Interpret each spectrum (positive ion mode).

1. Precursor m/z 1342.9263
Vs, >60%: 495.2655
S, 25-60%: 439.2026	551.3281	607.3909	663.4525
M, 5-25%: 57.0703 [C4H9+]	327.0775	383.1402	496.2689	552.3310	608.3949
W, <5%: 440.2062	664.4533
Result: [2M+NH4]+ of C42H63O4P, probably Tris(2,4-di-tert-butylphenyl)phosphate, CC(C)(C)c1ccc(OP(=O)(Oc2ccc(C(C)(C)C)cc2C(C)(C)C)Oc2ccc(C(C)(C)C)cc2C(C)(C)C)c(C(C)(C)C)c1. Class: Organic phosphoric acids and derivatives. Another ion of the same compound would help confirm this. Eluted at 4.3 min.

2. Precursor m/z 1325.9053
Vs, >60%: 495.2656
S, 25-60%: 383.1403	439.2017	551.3293	607.3895
M, 5-25%: 57.0704 [C4H9+]	172.1278	234.1406	496.2704	531.2532	663.4480	736.0911	1278.5690
W, <5%: 108.9205
Result: [2M+H]+ of C42H63O4P, probably Tris(2,4-di-tert-butylphenyl)phosphate, CC(C)(C)c1ccc(OP(=O)(Oc2ccc(C(C)(C)C)cc2C(C)(C)C)Oc2ccc(C(C)(C)C)cc2C(C)(C)C)c(C(C)(C)C)c1. Another ion of the same compound would help confirm this. Eluted at 4.3 min.

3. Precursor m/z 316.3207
Vs, >60%: 316.3210 [C19H42NO2+ precursor]
M, 5-25%: 57.0705 [C4H9+]	71.0858 [C5H11+]	88.0758 [C4H10NO+]	92.8892	106.0861 [C4H12NO2+]
Result: The ion is C19H42NO2+. Eluted at 4.4 min.
Structure candidates, most likely first: FA 19:0, CCCCCCCCCCCCCCCCCCC(=O)O as [M+NH4]+ (0.30); Methyl stearate, CCCCCCCCCCCCCCCCCC(=O)OC as [M+NH4]+ (0.12); 2-[2-hydroxyethyl(pentadecyl)amino]ethanol, CCCCCCCCCCCCCCCN(CCO)CCO as [M+H]+ (0.09); none of these (0.49)

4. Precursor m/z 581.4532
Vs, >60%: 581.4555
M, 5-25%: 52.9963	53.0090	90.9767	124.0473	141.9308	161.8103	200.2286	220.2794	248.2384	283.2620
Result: The ion is C36H62NaO4+. Another ion of the same compound would help confirm this. Eluted at 4.4 min.

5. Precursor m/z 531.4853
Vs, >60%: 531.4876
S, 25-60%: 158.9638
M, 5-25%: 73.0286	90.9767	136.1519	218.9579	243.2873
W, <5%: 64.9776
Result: The ion is C32H64N2NaO2+. Another ion of the same compound would help confirm this. Eluted at 4.4 min.

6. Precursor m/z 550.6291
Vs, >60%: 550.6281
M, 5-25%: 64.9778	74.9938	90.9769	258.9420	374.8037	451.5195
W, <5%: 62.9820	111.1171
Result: Tentative composition C38H80N+. Eluted at 4.7 min.

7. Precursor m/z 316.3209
Vs, >60%: 316.3206 [C19H42NO2+ precursor]
M, 5-25%: 88.0756 [C4H10NO+]	106.0860 [C4H12NO2+]
W, <5%: 57.0702 [C4H9+]	64.9776	142.9397
Result: The ion is C19H42NO2+. Eluted at 5.4 min.
Structure candidates for C19H38O2 [M+NH4]+, most likely first: FA 19:0, CCCCCCCCCCCCCCCCCCC(=O)O (0.30); Methyl stearate, CCCCCCCCCCCCCCCCCC(=O)OC (0.07); none of these (0.63)

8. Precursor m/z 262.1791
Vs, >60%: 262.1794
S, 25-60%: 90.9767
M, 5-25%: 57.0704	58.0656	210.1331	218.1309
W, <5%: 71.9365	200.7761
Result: The ion is C16H24NO2+. This scan alone may not settle the call. Eluted at 5.5 min.

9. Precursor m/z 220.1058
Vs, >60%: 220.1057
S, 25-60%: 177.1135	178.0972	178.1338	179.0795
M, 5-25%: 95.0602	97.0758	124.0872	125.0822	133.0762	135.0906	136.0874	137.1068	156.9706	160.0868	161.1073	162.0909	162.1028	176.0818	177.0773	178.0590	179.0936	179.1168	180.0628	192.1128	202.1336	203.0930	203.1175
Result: Mass differences fit C3H6 to 178.0590. Eluted at 5.8 min.

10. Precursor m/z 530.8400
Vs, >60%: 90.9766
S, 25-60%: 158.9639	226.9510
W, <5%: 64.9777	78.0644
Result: Likely salt cluster ion: C5H9O12Cl2Na7K+. Eluted at 5.8 min.

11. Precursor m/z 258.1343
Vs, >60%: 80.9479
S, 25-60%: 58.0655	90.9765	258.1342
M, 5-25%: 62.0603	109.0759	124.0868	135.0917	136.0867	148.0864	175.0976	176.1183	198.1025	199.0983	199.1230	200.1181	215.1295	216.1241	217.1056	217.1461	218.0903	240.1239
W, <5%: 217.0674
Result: Mass differences fit C2H2O to 216.1241. Eluted at 5.8 min.

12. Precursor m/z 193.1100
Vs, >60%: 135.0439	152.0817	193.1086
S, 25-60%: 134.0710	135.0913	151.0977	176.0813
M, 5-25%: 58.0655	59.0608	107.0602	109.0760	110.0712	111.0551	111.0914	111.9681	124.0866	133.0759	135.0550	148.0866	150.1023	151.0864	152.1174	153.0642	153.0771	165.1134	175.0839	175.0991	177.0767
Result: Mass differences fit H2O to 175.0991. Eluted at 5.9 min.

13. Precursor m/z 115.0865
Vs, >60%: 73.0762 [C3H9N2+]
S, 25-60%: 56.0499 [C3H6N+]	59.0608 [C2H7N2+]	71.0293
M, 5-25%: 57.0340 [C3H5O+]	60.0448 [C2H6NO+]	70.0654 [C4H8N+]	71.0606 [C3H7N2+]	72.0281	72.0810 [C4H10N+]	74.0602 [C3H8NO+]	74.0965	80.0344	91.9994	115.0866 [C5H11N2O+ precursor]
W, <5%: 74.0713	91.0011	92.9988	98.0601 [C5H8NO+]
Result: Ion C5H11N2O+, likely [M+H]+ of C5H10N2O; structure open. Eluted at 5.9 min.
Structure candidates for C5H10N2O [M+H]+, most likely first: N-(1-aminopropylidene)acetamide, CCC(N)=NC(C)=O (0.06); N-ethanimidoyl-N-methylacetamide, CC(=N)N(C)C(C)=O (0.05); none of these (0.89)

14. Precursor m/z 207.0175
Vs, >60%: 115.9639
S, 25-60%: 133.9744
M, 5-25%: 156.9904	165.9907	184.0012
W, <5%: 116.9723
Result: Reads as inorganic or metal-containing ion. Eluted at 5.9 min.

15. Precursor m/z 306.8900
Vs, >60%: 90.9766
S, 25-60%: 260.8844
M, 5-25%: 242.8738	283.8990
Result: Reads as inorganic or metal-containing ion. Eluted at 5.9 min.

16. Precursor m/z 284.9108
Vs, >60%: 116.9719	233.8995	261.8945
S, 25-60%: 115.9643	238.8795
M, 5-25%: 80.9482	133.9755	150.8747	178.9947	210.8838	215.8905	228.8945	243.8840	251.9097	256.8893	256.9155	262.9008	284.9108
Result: Reads as inorganic or metal-containing ion. Eluted at 6.0 min.

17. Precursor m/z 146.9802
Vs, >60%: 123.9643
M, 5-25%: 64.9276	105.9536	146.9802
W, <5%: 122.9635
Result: Reads as inorganic or metal-containing ion. Eluted at 6.0 min.

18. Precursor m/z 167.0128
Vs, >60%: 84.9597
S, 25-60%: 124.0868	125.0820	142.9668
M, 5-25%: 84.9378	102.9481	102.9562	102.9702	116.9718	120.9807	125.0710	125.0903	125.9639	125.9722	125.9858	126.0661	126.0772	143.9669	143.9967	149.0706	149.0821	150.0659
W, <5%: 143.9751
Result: Reads as inorganic or metal-containing ion. This scan alone may not settle the call. Eluted at 6.0 min.

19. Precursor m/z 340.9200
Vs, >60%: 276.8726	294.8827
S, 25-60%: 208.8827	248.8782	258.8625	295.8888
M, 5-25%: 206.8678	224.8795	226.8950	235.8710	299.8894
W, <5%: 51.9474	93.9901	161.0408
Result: Reads as inorganic or metal-containing ion. Eluted at 6.0 min.

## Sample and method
MS platform: Q Exactive
Run type: blank
Method: C18 RP-UHPLC positive, Q Exactive
Dataset: cheese cultures - Jan 2018
Tags: cheese, bacteria, fungi, untargeted
Repository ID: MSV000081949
